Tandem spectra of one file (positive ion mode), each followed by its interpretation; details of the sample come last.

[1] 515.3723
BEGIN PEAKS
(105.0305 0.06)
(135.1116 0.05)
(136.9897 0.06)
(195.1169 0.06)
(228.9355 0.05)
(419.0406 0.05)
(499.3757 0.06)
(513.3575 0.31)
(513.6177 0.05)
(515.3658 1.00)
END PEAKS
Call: Best ion formula, uncertain: C30H52NaO5+. This scan alone may not settle the call. RT = 10.9 min

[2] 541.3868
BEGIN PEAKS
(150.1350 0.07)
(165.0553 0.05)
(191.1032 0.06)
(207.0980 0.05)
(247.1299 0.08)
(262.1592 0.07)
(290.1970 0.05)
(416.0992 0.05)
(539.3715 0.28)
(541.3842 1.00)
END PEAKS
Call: Best ion formula, uncertain: C34H53O5+. This scan alone may not settle the call. RT = 10.9 min

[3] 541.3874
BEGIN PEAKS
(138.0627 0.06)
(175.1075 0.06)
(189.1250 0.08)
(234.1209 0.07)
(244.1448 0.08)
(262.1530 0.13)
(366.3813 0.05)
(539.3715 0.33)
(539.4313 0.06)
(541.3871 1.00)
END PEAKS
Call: Best ion formula, uncertain: C34H53O5+. This scan alone may not settle the call. RT = 11.0 min

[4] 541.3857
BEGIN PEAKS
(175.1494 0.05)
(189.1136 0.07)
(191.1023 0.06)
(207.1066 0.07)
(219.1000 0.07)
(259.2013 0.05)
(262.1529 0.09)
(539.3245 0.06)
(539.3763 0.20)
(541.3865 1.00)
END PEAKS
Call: Best ion formula, uncertain: C34H53O5+. This scan alone may not settle the call. RT = 11.0 min

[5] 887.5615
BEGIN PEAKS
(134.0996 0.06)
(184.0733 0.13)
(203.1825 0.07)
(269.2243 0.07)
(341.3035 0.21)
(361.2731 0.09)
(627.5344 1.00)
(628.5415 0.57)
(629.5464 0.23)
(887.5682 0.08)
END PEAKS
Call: Best ion formula, uncertain: C47H84O13P+. This scan alone may not settle the call. RT = 11.0 min

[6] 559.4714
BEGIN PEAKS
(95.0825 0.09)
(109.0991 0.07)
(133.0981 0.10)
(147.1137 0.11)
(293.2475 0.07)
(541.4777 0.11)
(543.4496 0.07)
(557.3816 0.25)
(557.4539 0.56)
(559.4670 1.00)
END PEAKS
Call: Best ion formula, uncertain: C36H63O4+. RT = 11.1 min

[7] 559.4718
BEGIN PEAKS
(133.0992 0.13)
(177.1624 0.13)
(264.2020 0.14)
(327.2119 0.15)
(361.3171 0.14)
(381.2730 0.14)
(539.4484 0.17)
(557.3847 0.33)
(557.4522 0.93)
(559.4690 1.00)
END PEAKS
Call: Best ion formula, uncertain: C36H63O4+. RT = 11.1 min

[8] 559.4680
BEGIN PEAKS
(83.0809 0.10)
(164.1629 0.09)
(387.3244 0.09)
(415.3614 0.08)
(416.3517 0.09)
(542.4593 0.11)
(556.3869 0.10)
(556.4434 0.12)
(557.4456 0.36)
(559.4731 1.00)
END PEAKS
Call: No confident match or formula. RT = 11.1 min

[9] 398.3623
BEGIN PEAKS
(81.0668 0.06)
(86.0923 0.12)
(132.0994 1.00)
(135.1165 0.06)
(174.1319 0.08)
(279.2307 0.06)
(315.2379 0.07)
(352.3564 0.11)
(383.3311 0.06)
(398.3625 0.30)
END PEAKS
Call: Ion formula C24H48NO3+; adduct and structure open. This scan alone may not settle the call. Some main peaks are unassigned, so the spectrum may be mixed. RT = 11.2 min

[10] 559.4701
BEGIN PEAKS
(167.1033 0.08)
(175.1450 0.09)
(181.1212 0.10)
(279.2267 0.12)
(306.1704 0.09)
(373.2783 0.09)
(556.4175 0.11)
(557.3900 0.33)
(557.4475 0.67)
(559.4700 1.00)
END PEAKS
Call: Best ion formula, uncertain: C36H63O4+. RT = 11.2 min

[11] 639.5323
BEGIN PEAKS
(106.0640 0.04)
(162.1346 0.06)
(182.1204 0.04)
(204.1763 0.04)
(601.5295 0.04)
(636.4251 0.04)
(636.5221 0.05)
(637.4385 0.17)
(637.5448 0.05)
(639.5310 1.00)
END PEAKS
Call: Low-mass fragments fit 106.0640 C7H8N+. RT = 11.2 min

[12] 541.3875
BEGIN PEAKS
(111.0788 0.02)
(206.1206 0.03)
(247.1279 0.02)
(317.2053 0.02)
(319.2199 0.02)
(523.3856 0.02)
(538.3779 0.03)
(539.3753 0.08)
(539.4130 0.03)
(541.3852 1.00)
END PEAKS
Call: Best ion formula, uncertain: C34H53O5+. This scan alone may not settle the call. RT = 11.2 min

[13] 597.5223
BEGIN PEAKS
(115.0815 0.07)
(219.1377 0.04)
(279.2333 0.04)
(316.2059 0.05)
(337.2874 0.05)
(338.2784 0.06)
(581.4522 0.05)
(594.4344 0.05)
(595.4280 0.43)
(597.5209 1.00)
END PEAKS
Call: Unknown. RT = 11.2 min

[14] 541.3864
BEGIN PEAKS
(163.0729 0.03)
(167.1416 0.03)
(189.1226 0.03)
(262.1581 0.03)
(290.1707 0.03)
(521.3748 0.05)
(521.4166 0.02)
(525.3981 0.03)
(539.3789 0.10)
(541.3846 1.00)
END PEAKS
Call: Best ion formula, uncertain: C34H53O5+. This scan alone may not settle the call. RT = 11.3 min

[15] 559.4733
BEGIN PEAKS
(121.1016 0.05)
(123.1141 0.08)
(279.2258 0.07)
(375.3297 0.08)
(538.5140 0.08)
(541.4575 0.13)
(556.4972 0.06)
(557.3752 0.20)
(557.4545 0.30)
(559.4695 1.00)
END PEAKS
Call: Best ion formula, uncertain: C36H63O4+. This scan alone may not settle the call. RT = 11.3 min

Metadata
Organism: Mus musculus
Instrument: maXis
Sample: time: 11 months; extract: ethanol-water (9:1); health: NASH, HCC, no IgA; strain: C57Bl/6; method: reverse phase C18, ESI positive, maXis Impact HD; antibiotics: none; genotype: Iga knockout; treatment: high-fat diet; material: feces
Study: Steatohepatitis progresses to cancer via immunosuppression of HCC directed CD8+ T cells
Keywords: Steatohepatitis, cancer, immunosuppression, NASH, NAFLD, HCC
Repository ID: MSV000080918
